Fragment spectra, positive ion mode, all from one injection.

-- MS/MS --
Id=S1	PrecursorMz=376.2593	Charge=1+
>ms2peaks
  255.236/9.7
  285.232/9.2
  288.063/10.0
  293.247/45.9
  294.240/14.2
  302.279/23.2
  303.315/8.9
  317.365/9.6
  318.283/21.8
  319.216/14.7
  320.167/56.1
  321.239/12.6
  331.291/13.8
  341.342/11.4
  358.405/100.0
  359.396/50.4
Best ion formula, uncertain: C21H34N3O3+. A better scan would help confirm this. Retention 13.9 min.

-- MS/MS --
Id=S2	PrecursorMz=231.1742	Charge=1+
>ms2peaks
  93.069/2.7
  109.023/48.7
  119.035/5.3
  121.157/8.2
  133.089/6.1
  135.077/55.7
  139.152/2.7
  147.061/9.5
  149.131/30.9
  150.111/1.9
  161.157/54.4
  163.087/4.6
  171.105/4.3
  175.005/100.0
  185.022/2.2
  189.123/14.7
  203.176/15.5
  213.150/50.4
Ion formula C16H23O+; adduct and structure open. A better scan would help confirm this. Some main peaks are unassigned, so the spectrum may be mixed. Retention 14.0 min.

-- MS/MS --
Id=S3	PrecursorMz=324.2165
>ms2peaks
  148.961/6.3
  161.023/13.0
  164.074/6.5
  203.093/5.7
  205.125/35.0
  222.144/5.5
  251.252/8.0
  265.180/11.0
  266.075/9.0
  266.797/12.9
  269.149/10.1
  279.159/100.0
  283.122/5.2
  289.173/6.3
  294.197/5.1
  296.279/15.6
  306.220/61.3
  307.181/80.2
Ion formula C18H30NO4+; adduct and structure open. Retention 14.0 min.

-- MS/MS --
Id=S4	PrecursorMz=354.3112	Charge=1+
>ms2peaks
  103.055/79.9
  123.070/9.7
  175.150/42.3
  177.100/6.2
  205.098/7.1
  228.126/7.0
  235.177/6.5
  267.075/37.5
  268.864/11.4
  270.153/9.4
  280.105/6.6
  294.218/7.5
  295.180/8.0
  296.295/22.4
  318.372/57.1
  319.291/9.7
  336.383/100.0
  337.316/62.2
Likely siloxane background ion. A better scan would help confirm this. Retention 14.1 min.

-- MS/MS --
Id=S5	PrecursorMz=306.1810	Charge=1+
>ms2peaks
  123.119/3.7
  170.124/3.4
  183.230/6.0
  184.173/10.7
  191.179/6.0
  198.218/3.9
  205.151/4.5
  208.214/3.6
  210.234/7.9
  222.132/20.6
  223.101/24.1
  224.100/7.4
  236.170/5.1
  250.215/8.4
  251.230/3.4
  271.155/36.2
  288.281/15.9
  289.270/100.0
Best ion formula, uncertain: C16H24N3O3+. A better scan would help confirm this. Retention 14.1 min.

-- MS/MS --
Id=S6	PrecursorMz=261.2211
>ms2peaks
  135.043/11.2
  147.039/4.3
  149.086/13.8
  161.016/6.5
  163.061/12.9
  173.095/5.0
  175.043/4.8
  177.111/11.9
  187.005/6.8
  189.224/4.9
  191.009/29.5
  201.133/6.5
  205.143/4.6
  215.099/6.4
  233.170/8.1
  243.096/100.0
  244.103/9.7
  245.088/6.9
Ion formula C18H29O+; adduct and structure open. A better scan would help confirm this. Some main peaks are unassigned, so the spectrum may be mixed. Retention 14.1 min.

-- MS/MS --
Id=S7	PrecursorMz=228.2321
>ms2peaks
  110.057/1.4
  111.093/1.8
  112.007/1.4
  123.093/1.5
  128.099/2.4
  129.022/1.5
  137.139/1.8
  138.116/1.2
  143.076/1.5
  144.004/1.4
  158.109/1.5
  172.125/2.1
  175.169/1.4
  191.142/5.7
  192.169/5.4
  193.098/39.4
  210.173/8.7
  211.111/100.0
Best ion formula, uncertain: C14H30NO+. A better scan would help confirm this. Some main peaks are unassigned, so the spectrum may be mixed. Retention 14.2 min.

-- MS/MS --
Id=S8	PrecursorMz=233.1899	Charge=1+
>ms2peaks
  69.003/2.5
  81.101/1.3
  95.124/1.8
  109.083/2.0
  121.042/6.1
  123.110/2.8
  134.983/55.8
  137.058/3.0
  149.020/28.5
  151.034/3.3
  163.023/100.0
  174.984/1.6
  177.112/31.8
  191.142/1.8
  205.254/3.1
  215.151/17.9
Ion formula C16H25O+; adduct and structure open. A better scan would help confirm this. Some main peaks are unassigned, so the spectrum may be mixed. Retention 14.2 min.

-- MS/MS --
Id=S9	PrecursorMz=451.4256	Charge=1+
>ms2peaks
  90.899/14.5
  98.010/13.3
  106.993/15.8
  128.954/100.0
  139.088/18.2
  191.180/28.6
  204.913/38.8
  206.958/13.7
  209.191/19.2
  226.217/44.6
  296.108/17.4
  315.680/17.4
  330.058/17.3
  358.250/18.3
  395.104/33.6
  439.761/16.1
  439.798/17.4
Best ion formula, uncertain: C28H55N2O2+. This ion alone may not settle the call. Retention 14.2 min.

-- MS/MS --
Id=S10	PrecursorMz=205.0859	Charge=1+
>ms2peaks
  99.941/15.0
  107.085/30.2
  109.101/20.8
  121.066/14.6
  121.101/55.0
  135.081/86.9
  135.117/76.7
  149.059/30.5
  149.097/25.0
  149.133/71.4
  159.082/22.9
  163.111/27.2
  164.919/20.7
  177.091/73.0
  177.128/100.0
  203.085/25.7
Best ion formula, uncertain: C12H13O3+. Retention 14.3 min.

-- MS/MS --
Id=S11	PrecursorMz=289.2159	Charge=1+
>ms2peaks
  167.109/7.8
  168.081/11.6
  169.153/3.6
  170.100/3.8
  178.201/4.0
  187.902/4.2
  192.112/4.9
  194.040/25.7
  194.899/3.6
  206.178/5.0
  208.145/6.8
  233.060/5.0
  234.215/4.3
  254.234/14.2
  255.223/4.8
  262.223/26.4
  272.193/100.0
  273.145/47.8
Ion formula C19H29O2+; adduct and structure open. A better scan would help confirm this. Retention 14.3 min.

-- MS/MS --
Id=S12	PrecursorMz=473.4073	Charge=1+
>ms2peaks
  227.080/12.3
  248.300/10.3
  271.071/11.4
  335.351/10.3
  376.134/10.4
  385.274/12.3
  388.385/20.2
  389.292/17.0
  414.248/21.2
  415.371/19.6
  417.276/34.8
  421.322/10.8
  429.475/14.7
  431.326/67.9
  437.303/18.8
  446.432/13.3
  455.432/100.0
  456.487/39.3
Best ion formula, uncertain: C28H54N2NaO2+. This ion alone may not settle the call. Some main peaks are unassigned, so the spectrum may be mixed. Retention 14.4 min.

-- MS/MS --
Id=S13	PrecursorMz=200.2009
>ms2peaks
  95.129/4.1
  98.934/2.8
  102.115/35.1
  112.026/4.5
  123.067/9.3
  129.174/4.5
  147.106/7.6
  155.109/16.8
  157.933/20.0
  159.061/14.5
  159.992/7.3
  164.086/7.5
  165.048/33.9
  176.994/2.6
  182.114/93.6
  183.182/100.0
Best ion formula, uncertain: C12H26NO+. Retention 14.5 min.

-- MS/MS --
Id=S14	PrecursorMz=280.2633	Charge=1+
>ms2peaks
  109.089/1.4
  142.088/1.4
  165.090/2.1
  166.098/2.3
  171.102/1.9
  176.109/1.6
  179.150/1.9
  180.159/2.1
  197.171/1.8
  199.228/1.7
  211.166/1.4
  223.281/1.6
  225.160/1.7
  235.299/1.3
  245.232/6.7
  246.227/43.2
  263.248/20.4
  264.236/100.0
Best ion formula, uncertain: C18H34NO+. A better scan would help confirm this. Some main peaks are unassigned, so the spectrum may be mixed. Retention 14.5 min.

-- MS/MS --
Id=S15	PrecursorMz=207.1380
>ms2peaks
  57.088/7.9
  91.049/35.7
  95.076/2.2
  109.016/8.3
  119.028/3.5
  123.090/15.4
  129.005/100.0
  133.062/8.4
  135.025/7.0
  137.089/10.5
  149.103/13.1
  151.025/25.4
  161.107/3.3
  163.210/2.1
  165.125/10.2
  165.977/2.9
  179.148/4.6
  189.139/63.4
Ion formula C13H19O2+; adduct and structure open. A better scan would help confirm this. Some main peaks are unassigned, so the spectrum may be mixed. Retention 14.7 min.

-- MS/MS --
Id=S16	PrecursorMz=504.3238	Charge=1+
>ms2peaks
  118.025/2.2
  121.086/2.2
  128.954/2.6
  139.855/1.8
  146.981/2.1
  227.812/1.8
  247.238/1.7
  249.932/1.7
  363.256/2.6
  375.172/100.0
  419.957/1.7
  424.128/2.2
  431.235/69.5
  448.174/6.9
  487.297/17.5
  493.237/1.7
Best ion formula, uncertain: C29H47NO4P+. Retention 14.7 min.
Ranked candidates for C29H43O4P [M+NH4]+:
CC(C)(C)c1cc2c(c(C(C)(C)C)c1)OP(=O)(O)Oc1c(cc(C(C)(C)C)cc1C(C)(C)C)C2, p=47%
other, p=53%
Peak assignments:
m/z 375.172 C21H28O4P+ (loss of C8H19N)
m/z 431.235 C25H36O4P+ (loss of C4H11N)
m/z 487.297 C29H44O4P+ (loss of NH3)

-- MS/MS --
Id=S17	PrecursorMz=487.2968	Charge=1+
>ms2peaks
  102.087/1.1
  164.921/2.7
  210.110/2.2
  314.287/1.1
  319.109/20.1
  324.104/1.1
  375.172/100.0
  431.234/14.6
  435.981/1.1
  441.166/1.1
Tentatively CC(C)(C)c1cc2c(c(C(C)(C)C)c1)OP(=O)(O)Oc1c(cc(C(C)(C)C)cc1C(C)(C)C)C2 (C29H43O4P, [M+H]+). Likely class: Organic phosphoric acids and derivatives. Retention 14.8 min.
Ranked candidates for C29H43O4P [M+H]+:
CC(C)(C)c1cc2c(c(C(C)(C)C)c1)OP(=O)(O)Oc1c(cc(C(C)(C)C)cc1C(C)(C)C)C2, p=52%
CC(C)(C)c1ccc2c(C(C)(C)C)c1Cc1c(C(C)(C)C)ccc(c1C(C)(C)C)OP(=O)(O)O2, p=4%
COP1(=O)Oc2c(cc(C(C)(C)C)cc2C(C)(C)C)-c2cc(C(C)(C)C)cc(C(C)(C)C)c2O1, p=4%
CC(C)(C)c1cc2c(c(C(C)(C)C)c1)Cc1c(cc(C(C)(C)C)cc1C(C)(C)C)OP(=O)(O)O2, p=4%
other, p=36%
Peak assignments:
m/z 319.109 C17H20O4P+ (loss of C12H24)
m/z 375.172 C21H28O4P+ (loss of C8H16)
m/z 431.234 C25H36O4P+ (loss of C4H8)

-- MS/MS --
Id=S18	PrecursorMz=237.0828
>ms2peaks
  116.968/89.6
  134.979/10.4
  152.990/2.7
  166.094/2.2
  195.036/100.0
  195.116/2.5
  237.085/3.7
Likely calcium adduct ion: CaC8H21O3S+. Retention 14.8 min.

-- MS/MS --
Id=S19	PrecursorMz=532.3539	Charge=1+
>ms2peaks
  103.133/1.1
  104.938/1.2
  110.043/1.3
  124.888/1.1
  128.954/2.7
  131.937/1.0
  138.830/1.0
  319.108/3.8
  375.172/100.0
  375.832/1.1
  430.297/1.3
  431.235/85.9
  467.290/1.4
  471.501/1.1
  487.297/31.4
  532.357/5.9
Losses from the precursor: C2H7N to 487.297. Tentative formulas, best first: C31H51NO4P+ 0.34. Retention 14.9 min.

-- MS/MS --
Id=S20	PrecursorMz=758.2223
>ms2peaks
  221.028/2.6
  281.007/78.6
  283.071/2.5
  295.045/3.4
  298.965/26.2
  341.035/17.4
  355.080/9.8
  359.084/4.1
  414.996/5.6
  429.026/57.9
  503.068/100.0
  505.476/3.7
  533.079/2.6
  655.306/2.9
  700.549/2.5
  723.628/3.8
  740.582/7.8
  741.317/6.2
Likely siloxane background ion. A better scan would help confirm this. Retention 15.0 min.

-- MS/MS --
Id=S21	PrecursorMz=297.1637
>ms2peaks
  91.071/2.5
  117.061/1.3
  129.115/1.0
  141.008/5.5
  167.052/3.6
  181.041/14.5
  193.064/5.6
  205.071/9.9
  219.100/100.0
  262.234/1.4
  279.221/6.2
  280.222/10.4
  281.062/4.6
Ion formula C23H21+; adduct and structure open. A better scan would help confirm this. Some main peaks are unassigned, so the spectrum may be mixed. Retention 15.1 min.

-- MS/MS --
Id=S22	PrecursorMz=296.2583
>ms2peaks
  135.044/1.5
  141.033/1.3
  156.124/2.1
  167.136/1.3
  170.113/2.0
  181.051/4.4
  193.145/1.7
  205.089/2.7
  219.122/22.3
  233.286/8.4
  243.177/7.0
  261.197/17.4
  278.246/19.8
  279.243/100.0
Ion formula C18H34NO2+; adduct and structure open. A better scan would help confirm this. Some main peaks are unassigned, so the spectrum may be mixed. Retention 15.1 min.

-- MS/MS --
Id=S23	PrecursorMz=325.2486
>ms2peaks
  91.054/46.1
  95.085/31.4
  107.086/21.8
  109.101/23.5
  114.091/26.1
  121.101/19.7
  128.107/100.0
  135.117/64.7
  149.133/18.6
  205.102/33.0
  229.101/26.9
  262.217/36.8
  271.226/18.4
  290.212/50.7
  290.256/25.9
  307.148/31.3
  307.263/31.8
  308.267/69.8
Best ion formula, uncertain: C18H33N2O3+. A better scan would help confirm this. Retention 15.1 min.
Peak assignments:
m/z 91.054 C7H7+
m/z 95.085 C7H11+
m/z 107.086 C8H11+
m/z 109.101 C8H13+
m/z 114.091 C6H12NO+
m/z 121.101 C9H13+
m/z 128.107 C7H14NO+ (loss of C11H19NO2)
m/z 135.117 C10H15+ (loss of C8H18N2O3)
m/z 149.133 C11H17+ (loss of C7H16N2O3)
m/z 262.217 C17H28NO+ (loss of CH5NO2)
m/z 271.226 C16H31O3+ (loss of C2H2N2)
m/z 290.212 C18H28NO2+ (loss of H2O + NH3)

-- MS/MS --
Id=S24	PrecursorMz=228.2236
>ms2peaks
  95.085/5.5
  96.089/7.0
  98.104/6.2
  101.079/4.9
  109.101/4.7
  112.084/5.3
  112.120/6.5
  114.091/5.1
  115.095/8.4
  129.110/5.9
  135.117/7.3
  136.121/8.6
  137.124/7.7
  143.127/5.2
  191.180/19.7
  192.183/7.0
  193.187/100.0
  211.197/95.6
Losses from the precursor: NH3 to 211.197, H2O + NH3 to 193.187. Retention 15.2 min.

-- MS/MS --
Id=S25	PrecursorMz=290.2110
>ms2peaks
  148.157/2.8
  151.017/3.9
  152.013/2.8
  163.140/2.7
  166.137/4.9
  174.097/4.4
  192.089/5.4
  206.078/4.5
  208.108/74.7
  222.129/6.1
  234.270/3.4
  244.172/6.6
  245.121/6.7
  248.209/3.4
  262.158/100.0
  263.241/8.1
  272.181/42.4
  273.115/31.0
Best ion formula, uncertain: C18H28NO2+. Some main peaks are unassigned, so the spectrum may be mixed. Retention 15.4 min.

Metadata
Sample origin: Homo sapiens
MS platform: LTQ Orbitrap Velos
Time: 12 hours
Material: Calu-3 2B4 cells
Method: lipidomics, positive mode
Treatment: icMERS-CoV infection
Title: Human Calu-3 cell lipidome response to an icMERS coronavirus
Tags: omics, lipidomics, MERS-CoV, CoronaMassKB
